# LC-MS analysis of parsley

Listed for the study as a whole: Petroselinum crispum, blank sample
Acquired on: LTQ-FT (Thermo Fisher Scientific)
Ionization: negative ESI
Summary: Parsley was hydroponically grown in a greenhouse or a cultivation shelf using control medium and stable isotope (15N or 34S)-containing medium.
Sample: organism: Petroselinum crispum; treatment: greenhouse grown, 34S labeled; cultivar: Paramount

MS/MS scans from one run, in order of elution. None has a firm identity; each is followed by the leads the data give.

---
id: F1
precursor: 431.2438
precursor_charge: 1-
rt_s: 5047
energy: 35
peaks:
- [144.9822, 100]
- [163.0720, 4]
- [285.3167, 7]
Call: Ion formula C25H35O6-; adduct and structure open. A better scan would help confirm this. Some main peaks are unassigned, so the spectrum may be mixed.

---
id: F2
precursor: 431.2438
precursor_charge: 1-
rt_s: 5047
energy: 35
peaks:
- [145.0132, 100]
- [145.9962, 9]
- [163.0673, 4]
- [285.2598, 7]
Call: Best ion formula, uncertain: C25H35O6-.

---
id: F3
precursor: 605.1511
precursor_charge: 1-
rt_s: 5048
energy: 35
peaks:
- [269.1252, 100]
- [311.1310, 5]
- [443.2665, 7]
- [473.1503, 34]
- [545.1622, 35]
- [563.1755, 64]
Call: Ion formula C28H29O15-; adduct and structure open. A better scan would help confirm this.

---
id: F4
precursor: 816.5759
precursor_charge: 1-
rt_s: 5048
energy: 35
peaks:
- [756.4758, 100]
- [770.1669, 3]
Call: Ion formula C44H83NO10P-; adduct and structure open. Some main peaks are unassigned, so the spectrum may be mixed.

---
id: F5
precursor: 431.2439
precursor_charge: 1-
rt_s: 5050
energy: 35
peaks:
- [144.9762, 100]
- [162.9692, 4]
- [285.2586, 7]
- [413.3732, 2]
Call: Ion formula C25H35O6-; adduct and structure open. A better scan would help confirm this. Some main peaks are unassigned, so the spectrum may be mixed.

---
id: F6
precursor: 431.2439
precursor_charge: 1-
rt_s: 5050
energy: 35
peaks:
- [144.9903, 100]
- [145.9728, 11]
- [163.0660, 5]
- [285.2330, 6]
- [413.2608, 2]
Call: Ion formula C25H35O6-; adduct and structure open. A better scan would help confirm this. Some main peaks are unassigned, so the spectrum may be mixed.

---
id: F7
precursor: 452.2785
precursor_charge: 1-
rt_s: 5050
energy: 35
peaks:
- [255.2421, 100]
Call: Best ion formula, uncertain: C21H43NO7P-. A better scan would help confirm this.

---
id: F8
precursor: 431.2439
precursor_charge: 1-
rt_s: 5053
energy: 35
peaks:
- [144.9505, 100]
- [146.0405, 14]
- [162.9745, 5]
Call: Ion formula C25H35O6-; adduct and structure open. A better scan would help confirm this. Some main peaks are unassigned, so the spectrum may be mixed.

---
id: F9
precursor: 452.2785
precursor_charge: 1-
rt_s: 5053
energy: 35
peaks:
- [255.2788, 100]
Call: Best ion formula, uncertain: C21H43NO7P-. A better scan would help confirm this.

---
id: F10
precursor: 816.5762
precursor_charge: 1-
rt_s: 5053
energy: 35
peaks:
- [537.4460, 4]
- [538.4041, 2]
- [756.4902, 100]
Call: Best ion formula, uncertain: C44H83NO10P-.

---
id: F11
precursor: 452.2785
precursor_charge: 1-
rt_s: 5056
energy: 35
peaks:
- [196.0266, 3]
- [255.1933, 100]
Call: Ion formula C21H43NO7P-; adduct and structure open. A better scan would help confirm this.

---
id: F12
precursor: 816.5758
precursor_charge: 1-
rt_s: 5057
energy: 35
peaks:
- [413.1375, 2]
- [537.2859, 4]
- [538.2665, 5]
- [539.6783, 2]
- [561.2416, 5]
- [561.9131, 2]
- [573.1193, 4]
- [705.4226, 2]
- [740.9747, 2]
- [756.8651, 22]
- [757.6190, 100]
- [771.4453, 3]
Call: Best ion formula, uncertain: C44H83NO10P-. Some main peaks are unassigned, so the spectrum may be mixed.

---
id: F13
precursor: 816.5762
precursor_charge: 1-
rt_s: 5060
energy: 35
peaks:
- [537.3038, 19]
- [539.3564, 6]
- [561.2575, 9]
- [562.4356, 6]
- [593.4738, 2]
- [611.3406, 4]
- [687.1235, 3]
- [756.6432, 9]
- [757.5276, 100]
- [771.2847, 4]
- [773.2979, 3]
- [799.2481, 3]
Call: Best ion formula, uncertain: C44H83NO10P-. Likely class: Glycerophospholipids. Confidence 0.90.
Peak assignments: 757.5276 C41H76NO9P-•

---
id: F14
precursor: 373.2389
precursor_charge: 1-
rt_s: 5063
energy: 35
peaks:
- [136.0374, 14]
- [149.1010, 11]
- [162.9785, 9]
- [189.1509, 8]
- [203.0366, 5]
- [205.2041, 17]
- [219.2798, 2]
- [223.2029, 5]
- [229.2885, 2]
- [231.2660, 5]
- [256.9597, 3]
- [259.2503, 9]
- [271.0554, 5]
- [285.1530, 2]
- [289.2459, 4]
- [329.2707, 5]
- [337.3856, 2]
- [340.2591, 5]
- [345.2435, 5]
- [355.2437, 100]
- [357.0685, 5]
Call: Ion formula C23H33O4-; adduct and structure open. A better scan would help confirm this. Some main peaks are unassigned, so the spectrum may be mixed.

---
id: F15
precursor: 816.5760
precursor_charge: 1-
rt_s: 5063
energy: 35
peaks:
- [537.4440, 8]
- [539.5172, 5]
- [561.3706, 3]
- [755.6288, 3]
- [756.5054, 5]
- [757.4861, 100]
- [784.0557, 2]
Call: Best ion formula, uncertain: C44H83NO10P-. A better scan would help confirm this.

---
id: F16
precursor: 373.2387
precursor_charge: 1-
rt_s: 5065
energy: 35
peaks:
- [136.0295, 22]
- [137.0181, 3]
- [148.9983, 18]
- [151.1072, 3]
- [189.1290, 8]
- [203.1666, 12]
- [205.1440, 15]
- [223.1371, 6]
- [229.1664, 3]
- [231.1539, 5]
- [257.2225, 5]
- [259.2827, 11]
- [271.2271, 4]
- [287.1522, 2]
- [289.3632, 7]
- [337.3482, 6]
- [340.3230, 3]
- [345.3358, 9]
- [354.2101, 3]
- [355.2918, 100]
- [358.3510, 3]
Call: Ion formula C23H33O4-; adduct and structure open. A better scan would help confirm this. Some main peaks are unassigned, so the spectrum may be mixed.

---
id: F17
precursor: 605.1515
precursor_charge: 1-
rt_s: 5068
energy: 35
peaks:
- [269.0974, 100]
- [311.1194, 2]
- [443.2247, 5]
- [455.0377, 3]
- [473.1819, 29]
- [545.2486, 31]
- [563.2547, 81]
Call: C28H29O15-; most likely C28H30O15 as [M-H]-. No structure assigned. A better scan would help confirm this. Confidence 0.93.
Chance of each structure for C28H30O15 [M-H]-: 6''-Acetylapiin, CC(=O)OCC1OC(Oc2cc(O)c3c(=O)cc(-c4ccc(O)cc4)oc3c2)C(OC2OCC(O)(CO)C2O)C(O)C1O (0.14) | none of these (0.86)
Peak assignments: 473.1819 C25H29O9- | 269.0974 C20H13O-

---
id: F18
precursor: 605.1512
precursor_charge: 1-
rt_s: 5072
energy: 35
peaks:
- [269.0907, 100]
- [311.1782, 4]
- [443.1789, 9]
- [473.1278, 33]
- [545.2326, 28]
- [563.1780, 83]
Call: Ion formula C28H29O15-; adduct and structure open. A better scan would help confirm this. Some main peaks are unassigned, so the spectrum may be mixed.

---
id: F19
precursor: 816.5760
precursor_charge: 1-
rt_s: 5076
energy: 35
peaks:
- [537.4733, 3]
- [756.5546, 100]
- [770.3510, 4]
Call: Best ion formula, uncertain: C44H83NO10P-.
Peak assignments: 756.5546 C42H79NO8P-
